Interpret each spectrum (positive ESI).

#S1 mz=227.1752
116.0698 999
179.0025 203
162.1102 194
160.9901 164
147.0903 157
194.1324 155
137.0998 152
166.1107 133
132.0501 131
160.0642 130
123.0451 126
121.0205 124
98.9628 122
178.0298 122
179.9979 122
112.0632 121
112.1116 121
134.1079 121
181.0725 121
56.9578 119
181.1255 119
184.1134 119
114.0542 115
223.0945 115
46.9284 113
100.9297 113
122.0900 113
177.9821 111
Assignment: Ion formula probably C12H23N2O2+. Much of the strong signal is not assigned to this ion. It comes off at 68 s.

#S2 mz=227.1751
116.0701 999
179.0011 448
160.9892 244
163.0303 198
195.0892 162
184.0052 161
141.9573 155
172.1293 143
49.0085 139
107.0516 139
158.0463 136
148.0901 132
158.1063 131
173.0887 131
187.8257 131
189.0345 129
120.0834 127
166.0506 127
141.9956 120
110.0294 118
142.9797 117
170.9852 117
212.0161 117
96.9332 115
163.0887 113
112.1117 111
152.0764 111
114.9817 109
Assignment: Ion formula probably C12H23N2O2+. Much of the strong signal is not assigned to this ion. It comes off at 71 s.

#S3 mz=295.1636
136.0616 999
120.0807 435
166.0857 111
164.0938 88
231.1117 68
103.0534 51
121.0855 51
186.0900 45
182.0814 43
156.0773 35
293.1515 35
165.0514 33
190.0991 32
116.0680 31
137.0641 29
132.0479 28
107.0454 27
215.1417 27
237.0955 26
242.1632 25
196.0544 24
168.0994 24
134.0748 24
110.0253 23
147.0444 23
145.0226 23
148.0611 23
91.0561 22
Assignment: By mass alone: 120.0807 C8H10N+, 103.0534 C8H7+. No formula scored well. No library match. It comes off at 73 s.

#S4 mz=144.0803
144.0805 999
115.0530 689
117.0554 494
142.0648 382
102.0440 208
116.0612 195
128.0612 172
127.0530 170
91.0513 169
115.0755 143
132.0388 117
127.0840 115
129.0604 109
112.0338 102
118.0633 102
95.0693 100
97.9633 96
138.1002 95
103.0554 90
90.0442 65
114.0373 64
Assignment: Composition C10H10N+; not identified further. This scan alone may not settle the call. It comes off at 75 s.

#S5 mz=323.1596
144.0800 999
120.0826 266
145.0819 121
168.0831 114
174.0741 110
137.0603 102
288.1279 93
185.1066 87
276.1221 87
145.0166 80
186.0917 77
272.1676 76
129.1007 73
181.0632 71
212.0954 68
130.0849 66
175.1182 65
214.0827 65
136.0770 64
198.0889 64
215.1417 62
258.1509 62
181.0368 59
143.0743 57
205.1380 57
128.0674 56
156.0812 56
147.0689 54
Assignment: By mass alone: 156.0812 C11H10N+, 144.0800 C10H10N+, 137.0603 C8H9O2+. No formula scored well. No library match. It comes off at 76 s.

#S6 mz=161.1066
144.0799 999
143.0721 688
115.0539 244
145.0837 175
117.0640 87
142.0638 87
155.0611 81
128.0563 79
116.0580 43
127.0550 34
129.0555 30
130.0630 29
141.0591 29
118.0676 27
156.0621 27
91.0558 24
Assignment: Likely Tryptamine, NCCc1c[nH]c2ccccc12 (C10H12N2, [M+H]+). Likely class: Indoles and derivatives. It comes off at 77 s.
Possible structures for C10H12N2 [M+H]+ (probability): Tryptamine, NCCc1c[nH]c2ccccc12 82%; none of these 18%
Peaks: 115.0539 C9H7+ (CH6N2 lost); 143.0721 C10H9N+•; 144.0799 C10H10N+ (NH3 lost)

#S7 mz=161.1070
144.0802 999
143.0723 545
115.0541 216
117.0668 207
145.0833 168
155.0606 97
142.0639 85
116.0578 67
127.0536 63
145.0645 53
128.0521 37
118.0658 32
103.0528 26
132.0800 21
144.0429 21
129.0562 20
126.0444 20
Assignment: Likely Tryptamine, NCCc1c[nH]c2ccccc12 (C10H12N2, [M+H]+). Likely class: Indoles and derivatives. It comes off at 83 s.
Possible structures for C10H12N2 [M+H]+ (probability): Tryptamine, NCCc1c[nH]c2ccccc12 83%; none of these 17%
Peaks: 115.0541 C9H7+ (CH6N2 lost); 143.0723 C10H9N+•; 144.0802 C10H10N+ (NH3 lost)

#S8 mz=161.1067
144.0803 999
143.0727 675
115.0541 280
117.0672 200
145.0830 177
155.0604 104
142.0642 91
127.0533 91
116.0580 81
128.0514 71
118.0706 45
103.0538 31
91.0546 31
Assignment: Likely Tryptamine, NCCc1c[nH]c2ccccc12 (C10H12N2, [M+H]+). Likely class: Indoles and derivatives. It comes off at 85 s.
Possible structures for C10H12N2 [M+H]+ (probability): Tryptamine, NCCc1c[nH]c2ccccc12 83%; none of these 17%
Peaks: 115.0541 C9H7+ (CH6N2 lost); 143.0727 C10H9N+•; 144.0803 C10H10N+ (NH3 lost)

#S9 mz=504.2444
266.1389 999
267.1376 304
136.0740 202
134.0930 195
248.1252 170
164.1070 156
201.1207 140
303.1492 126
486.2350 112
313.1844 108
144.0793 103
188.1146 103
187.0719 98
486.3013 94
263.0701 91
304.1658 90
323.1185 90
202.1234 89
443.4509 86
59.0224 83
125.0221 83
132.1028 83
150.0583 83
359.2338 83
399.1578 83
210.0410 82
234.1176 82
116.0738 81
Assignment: Losses from the precursor: H2O to 486.2350. By mass alone: 164.1070 C10H14NO+. No formula scored well. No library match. It comes off at 88 s.

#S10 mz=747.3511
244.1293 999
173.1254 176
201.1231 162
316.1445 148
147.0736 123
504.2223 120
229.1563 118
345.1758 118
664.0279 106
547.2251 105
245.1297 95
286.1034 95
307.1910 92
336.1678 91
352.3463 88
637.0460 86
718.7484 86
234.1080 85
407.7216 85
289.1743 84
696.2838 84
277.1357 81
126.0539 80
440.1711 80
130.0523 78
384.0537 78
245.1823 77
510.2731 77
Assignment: No formula scored well. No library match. It comes off at 90 s.

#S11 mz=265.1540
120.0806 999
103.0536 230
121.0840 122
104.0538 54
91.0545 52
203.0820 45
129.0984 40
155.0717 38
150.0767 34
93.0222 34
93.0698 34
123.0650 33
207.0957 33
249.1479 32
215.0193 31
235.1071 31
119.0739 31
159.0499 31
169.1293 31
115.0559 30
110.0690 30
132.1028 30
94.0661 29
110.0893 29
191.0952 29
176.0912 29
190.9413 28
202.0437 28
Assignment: Likely formula C14H20N2O3 ([M+H]+, ion C14H21N2O3+). This scan alone may not settle the call. It comes off at 94 s.
Possible structures for C14H20N2O3 [M+H]+ (probability): Phenylalanylvaline, CC(C)C(NC(=O)C(N)Cc1ccccc1)C(=O)O 22%; none of these 78%
Peaks: 91.0545 C7H7+; 103.0536 C8H7+; 120.0806 C8H10N+; 203.0820 C11H11N2O2+ (C3H10O lost)

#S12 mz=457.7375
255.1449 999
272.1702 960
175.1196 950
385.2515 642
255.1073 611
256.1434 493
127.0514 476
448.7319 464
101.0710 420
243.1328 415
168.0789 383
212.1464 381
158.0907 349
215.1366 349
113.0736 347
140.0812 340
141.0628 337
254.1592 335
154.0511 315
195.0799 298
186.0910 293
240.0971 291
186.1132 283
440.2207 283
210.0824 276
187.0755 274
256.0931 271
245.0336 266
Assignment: By mass alone: 140.0812 C6H10N3O+, 101.0710 C4H9N2O+. No formula scored well. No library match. It comes off at 104 s.

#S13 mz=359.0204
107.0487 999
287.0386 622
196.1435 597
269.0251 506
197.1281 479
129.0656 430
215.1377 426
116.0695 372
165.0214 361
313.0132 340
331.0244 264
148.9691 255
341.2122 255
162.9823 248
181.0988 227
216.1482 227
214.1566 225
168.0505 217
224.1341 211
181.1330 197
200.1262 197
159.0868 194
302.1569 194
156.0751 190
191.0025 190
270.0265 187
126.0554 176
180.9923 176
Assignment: Losses from the precursor: CO to 331.0244, CH2O2 to 313.0132. By mass alone: 126.0554 C6H8NO2+, 116.0695 C5H10NO2+. No formula scored well. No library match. It comes off at 104 s.

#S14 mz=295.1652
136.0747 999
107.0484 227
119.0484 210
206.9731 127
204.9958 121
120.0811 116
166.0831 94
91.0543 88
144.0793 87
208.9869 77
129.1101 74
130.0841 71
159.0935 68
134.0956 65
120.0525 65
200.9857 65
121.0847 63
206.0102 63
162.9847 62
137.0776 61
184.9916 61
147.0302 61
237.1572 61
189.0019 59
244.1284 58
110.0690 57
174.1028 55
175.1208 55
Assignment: Likely formula C15H22N2O4 ([M+H]+, ion C15H23N2O4+). Likely class: Carboxylic acids and derivatives. It comes off at 104 s.
Peaks: 91.0543 C7H7+; 107.0484 C7H7O+; 119.0484 C8H7O+; 120.0811 C8H10N+; 121.0847 C5H13O3+; 134.0956 C9H12N+; 136.0747 C8H10NO+

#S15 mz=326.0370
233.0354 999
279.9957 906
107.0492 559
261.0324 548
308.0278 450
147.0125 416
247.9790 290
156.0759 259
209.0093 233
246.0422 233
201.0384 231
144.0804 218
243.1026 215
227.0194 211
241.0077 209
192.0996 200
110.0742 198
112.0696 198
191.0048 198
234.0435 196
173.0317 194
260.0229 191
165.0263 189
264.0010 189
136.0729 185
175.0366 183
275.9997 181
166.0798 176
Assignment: Likely Urothion, CSc1c(C(O)CO)sc2nc3nc(N)[nH]c(=O)c3nc12 (C11H11N5O3S2, [M+H]+). It comes off at 107 s.
Possible structures for C11H11N5O3S2 [M+H]+ (probability): Urothion, CSc1c(C(O)CO)sc2nc3nc(N)[nH]c(=O)c3nc12 70%; none of these 30%
Peaks: 107.0492 C7H7O+; 147.0125 C8H5NS+•; 175.0366 C8H5N3O2+•; 191.0048 C4H7N4OS2+; 192.0996 C9H12N4O+•; 233.0354 C9H7N5OS+•; 234.0435 C9H8N5OS+ (C2H4O2S lost); 241.0077 C7H7N5OS2+•; 246.0422 C10H8N5OS+ (CH4O2S lost); 260.0229 C10H6N5O2S+ (CH6OS lost); 261.0324 C10H7N5O2S+•; 264.0010 C9H6N5OS2+ from *c1sc2nc3nc(N)[nH]c(=O)c3nc2c1SC; 275.9997 C10H6N5OS2+ (CH6O2 lost); 279.9957 C9H6N5O2S2+ (C2H6O lost); 308.0278 C11H10N5O2S2+ (H2O lost)

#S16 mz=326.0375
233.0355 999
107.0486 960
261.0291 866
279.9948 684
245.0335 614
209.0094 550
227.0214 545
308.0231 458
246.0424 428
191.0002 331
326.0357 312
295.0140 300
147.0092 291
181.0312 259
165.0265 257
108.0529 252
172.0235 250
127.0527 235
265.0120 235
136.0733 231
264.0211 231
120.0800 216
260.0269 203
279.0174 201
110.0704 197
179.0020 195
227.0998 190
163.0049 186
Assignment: Likely Urothion, CSc1c(C(O)CO)sc2nc3nc(N)[nH]c(=O)c3nc12 (C11H11N5O3S2, [M+H]+). Likely class: Pteridines and derivatives. It comes off at 111 s.
Possible structures for C11H11N5O3S2 [M+H]+ (probability): Urothion, CSc1c(C(O)CO)sc2nc3nc(N)[nH]c(=O)c3nc12 83%; none of these 17%
Peaks: 107.0486 C7H7O+; 110.0704 C5H8N3+; 120.0800 C8H10N+; 136.0733 C6H8N4+•; 172.0235 C7H10NS2+; 227.0214 C7H7N4O3S+ (C4H5NS lost); 233.0355 C9H7N5OS+•; 246.0424 C10H8N5OS+ (CH4O2S lost); 260.0269 C7H10N5O2S2+ (C4H2O lost); 261.0291 C10H7N5O2S+•; 279.9948 C9H6N5O2S2+ (C2H6O lost); 326.0357 C11H12N5O3S2+ (precursor)

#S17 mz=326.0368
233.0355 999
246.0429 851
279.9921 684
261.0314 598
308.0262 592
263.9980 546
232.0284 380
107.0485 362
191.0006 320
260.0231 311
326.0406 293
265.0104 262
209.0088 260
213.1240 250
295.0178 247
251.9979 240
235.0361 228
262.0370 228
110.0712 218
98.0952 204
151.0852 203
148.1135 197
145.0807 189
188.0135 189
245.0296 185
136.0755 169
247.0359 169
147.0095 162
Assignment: Likely Urothion, CSc1c(C(O)CO)sc2nc3nc(N)[nH]c(=O)c3nc12 (C11H11N5O3S2, [M+H]+). It comes off at 116 s.
Possible structures for C11H11N5O3S2 [M+H]+ (probability): Urothion, CSc1c(C(O)CO)sc2nc3nc(N)[nH]c(=O)c3nc12 73%; none of these 27%
Peaks: 107.0485 C7H7O+; 110.0712 C5H8N3+; 136.0755 C8H10NO+; 232.0284 C9H6N5OS+ (C2H6O2S lost); 233.0355 C9H7N5OS+•; 245.0296 C8H11N3O2S2+•; 246.0429 C10H8N5OS+ (CH4O2S lost); 260.0231 C10H6N5O2S+ (CH6OS lost); 261.0314 C10H7N5O2S+•; 295.0178 C10H9N5O2S2+•; 308.0262 C11H10N5O2S2+ (H2O lost); 326.0406 C11H12N5O3S2+ (precursor)

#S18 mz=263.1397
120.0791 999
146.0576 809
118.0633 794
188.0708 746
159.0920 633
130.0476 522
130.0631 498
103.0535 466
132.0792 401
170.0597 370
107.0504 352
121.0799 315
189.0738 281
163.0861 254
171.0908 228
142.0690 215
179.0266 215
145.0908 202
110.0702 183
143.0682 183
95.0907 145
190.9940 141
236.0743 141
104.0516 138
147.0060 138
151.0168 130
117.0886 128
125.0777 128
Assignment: Ion formula probably C14H19N2O3+. This scan alone may not settle the call. It comes off at 119 s.

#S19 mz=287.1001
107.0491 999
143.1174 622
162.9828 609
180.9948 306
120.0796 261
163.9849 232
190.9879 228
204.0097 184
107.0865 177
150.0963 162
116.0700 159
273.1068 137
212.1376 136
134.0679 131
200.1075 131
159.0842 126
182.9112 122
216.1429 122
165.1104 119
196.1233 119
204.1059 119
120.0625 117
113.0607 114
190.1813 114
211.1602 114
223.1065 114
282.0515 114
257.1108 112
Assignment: Ion formula probably C13H16N2NaO4+. Much of the strong signal is not assigned to this ion. It comes off at 119 s.

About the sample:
The study covers: Homo sapiens, Rattus norvegicus
Acquired on: maXis
Preparation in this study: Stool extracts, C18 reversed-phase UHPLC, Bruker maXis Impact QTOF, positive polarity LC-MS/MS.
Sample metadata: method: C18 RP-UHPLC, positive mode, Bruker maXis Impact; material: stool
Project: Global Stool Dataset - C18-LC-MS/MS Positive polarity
Tags: Stool
